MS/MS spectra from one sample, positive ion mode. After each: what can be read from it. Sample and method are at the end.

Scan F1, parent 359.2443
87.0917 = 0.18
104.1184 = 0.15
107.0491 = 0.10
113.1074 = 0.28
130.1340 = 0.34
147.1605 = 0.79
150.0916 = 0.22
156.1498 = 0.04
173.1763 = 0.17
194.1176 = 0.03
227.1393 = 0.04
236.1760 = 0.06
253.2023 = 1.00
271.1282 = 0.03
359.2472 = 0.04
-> Fragments with one fitting formula: 173.1763 C8H21N4+, 150.0916 C9H12NO+, 147.1605 C6H19N4+, 130.1340 C6H16N3+, 113.1074 C6H13N2+, 104.1184 C4H14N3+, 87.0917 C4H11N2+. Observed at 134 s.

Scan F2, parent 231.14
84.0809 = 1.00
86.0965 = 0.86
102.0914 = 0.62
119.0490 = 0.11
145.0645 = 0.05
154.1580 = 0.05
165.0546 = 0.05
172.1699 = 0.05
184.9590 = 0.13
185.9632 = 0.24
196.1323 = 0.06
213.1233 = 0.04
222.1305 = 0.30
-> No annotation. Observed at 134 s.

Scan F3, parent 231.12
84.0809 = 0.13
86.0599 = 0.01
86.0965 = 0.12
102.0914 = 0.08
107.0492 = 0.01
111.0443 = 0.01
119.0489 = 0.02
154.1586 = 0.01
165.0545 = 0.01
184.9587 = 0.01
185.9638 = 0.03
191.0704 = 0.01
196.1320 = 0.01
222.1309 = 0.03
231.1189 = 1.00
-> Fragments with one fitting formula: 102.0914 C5H12NO+, 86.0965 C5H12N+, 84.0809 C5H10N+. Observed at 135 s.

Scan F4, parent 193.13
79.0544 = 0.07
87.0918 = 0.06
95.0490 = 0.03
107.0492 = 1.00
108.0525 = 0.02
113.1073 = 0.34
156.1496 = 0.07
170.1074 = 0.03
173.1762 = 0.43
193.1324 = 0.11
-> Fragments with one fitting formula: 113.1073 C6H13N2+, 87.0918 C4H11N2+. Observed at 136 s.

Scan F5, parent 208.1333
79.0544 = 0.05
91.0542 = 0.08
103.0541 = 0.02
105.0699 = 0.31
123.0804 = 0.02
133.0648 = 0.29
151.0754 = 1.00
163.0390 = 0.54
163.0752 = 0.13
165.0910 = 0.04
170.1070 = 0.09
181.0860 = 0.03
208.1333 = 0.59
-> Fragments with one fitting formula: 105.0699 C8H9+, 91.0542 C7H7+, 79.0544 C6H7+. Observed at 138 s.

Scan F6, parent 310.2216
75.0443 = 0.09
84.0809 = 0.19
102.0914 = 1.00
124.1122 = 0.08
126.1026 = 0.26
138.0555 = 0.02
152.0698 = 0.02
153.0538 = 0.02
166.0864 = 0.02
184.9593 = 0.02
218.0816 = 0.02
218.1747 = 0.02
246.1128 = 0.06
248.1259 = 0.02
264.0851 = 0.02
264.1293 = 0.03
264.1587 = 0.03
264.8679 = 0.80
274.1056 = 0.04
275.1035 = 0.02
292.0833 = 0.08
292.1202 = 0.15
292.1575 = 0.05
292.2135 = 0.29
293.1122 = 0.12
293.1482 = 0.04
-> Fragments with one fitting formula: 126.1026 C6H12N3+, 124.1122 C8H14N+, 102.0914 C5H12NO+, 84.0809 C5H10N+, 75.0443 C3H7O2+. Observed at 138 s.

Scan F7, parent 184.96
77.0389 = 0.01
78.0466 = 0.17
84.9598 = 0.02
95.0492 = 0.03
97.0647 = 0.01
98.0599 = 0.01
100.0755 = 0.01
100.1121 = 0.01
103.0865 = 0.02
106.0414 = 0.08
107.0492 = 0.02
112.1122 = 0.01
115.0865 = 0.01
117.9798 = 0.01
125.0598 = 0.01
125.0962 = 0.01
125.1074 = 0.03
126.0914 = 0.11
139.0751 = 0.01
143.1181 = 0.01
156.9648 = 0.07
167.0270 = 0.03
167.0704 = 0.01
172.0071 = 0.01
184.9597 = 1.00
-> Unknown. Observed at 139 s.

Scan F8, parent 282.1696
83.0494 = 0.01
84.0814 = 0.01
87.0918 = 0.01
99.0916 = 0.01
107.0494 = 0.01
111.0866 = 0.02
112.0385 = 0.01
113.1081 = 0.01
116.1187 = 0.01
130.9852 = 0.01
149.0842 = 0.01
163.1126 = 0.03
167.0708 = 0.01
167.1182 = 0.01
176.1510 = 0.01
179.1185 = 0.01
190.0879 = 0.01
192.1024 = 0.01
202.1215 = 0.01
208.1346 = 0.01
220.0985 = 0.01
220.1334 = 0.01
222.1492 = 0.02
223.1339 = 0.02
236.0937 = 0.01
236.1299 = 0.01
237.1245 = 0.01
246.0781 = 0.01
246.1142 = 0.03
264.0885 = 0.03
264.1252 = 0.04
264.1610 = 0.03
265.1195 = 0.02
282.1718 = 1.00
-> Fragments with one fitting formula: 163.1126 C11H15O+, 116.1187 C5H14N3+, 113.1081 C6H13N2+, 107.0494 C7H7O+, 99.0916 C5H11N2+, 87.0918 C4H11N2+, 84.0814 C5H10N+, 83.0494 C5H7O+. Observed at 139 s.

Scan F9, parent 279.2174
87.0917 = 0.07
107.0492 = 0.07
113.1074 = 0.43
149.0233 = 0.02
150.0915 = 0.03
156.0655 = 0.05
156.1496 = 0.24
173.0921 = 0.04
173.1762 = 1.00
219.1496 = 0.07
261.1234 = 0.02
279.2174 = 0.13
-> Fragments with one fitting formula: 173.1762 C8H21N4+, 156.1496 C8H18N3+, 113.1074 C6H13N2+, 87.0917 C4H11N2+. Observed at 141 s.

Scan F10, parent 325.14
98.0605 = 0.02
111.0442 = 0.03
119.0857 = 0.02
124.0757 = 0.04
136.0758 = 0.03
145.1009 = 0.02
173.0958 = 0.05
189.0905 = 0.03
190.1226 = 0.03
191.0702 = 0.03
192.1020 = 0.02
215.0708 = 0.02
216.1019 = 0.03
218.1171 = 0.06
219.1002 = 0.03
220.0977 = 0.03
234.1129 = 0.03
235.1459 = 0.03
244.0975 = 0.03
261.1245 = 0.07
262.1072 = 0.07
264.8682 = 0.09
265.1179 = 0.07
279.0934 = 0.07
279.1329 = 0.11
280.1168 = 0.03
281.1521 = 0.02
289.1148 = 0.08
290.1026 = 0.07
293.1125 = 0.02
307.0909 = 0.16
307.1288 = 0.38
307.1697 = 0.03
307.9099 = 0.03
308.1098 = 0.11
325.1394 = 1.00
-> Fragments with one fitting formula: 145.1009 C11H13+, 136.0758 C8H10NO+, 124.0757 C7H10NO+, 119.0857 C9H11+, 111.0442 C6H7O2+, 98.0605 C5H8NO+. Observed at 141 s.

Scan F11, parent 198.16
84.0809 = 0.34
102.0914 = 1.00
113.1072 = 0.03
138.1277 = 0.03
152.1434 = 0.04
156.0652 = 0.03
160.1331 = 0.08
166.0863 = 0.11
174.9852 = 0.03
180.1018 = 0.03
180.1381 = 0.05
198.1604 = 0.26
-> Fragments with one fitting formula: 102.0914 C5H12NO+, 84.0809 C5H10N+. Observed at 142 s.

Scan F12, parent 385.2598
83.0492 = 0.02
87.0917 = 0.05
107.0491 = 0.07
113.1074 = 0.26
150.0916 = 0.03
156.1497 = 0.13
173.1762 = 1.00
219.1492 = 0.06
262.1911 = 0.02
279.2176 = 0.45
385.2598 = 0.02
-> Fragments with one fitting formula: 173.1762 C8H21N4+, 113.1074 C6H13N2+, 87.0917 C4H11N2+. Observed at 143 s.

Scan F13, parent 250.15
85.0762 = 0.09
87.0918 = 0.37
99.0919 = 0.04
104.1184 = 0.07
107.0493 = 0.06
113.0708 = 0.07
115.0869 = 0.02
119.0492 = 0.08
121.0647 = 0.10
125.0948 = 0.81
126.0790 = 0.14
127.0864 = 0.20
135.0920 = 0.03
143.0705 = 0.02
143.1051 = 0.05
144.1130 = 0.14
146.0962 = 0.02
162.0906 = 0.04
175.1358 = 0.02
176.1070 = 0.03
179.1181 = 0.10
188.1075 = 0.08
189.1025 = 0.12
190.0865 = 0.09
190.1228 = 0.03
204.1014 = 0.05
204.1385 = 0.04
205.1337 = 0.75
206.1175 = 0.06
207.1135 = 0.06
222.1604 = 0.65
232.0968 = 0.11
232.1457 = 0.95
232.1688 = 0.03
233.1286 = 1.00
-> Fragments with one fitting formula: 144.1130 C6H14N3O+, 113.0708 C5H9N2O+, 104.1184 C4H14N3+, 87.0918 C4H11N2+, 85.0762 C4H9N2+. Observed at 143 s.

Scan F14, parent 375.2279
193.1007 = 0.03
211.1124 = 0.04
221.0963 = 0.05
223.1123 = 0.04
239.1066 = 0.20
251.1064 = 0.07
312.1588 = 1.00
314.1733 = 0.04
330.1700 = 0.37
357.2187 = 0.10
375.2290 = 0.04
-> Unassigned. Observed at 144 s.

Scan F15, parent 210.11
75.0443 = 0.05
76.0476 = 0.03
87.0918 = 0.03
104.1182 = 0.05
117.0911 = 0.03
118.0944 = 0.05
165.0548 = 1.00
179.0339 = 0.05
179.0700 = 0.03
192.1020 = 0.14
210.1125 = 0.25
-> Fragments with one fitting formula: 104.1182 C4H14N3+, 75.0443 C3H7O2+. Observed at 147 s.

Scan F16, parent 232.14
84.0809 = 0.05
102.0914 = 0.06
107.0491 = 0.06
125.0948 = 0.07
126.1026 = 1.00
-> Fragments with one fitting formula: 126.1026 C6H12N3+. Observed at 152 s.

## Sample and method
Source given for the study: environmental samples
Mass spectrometer: Q Exactive
Preparation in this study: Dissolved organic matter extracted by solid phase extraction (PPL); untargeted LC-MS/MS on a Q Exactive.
Study design: Coral reef dissolved organic matter was extracted from incubation experiments in Hawaii and analysed by untargeted LC-MS/MS. The design likely compares incubations with different benthic organisms and water sources.
Run details: setting: coral reef incubation experiment; material: coral reef dissolved organic matter (PPL extract); extract: solid phase extraction PPL
Study: Coral reef DOM - REACTOME Hawaii 2017
